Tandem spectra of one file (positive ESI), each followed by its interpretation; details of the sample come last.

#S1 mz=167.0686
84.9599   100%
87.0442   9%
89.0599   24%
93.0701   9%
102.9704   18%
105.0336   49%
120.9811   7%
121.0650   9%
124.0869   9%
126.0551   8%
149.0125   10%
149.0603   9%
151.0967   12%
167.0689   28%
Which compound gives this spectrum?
Small ions: 93.0701 C7H9+, 89.0599 C4H9O2+, 87.0442 C4H7O2+. Often a marker: 89.0599 (polyethylene glycol unit); isomers are possible. Retention 46 s.

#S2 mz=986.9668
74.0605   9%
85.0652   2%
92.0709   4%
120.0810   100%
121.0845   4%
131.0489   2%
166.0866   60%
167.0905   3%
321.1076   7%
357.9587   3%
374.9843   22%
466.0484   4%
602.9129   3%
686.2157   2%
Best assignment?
Small ions: 120.0810 C8H10N+, 74.0605 C3H8NO+. Often a marker: 120.0810 (phenylalanine immonium); isomers are possible. Retention 33 s.

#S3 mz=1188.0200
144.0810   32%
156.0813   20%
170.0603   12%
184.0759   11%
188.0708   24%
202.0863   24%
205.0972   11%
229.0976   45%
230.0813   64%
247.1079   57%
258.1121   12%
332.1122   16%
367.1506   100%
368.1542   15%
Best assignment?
Small ions: 156.0813 C11H10N+, 144.0810 C10H10N+. Retention 31 s.

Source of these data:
Organism or sample type: Homo sapiens
Instrument: Q Exactive
Study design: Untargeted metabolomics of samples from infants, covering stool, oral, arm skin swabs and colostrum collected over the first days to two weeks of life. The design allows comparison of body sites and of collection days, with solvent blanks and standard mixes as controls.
Run details: time: day 4; extract: ethanol-water (9:1); material: feces; method: C18 reverse phase, positive ESI, Q Exactive
Accession: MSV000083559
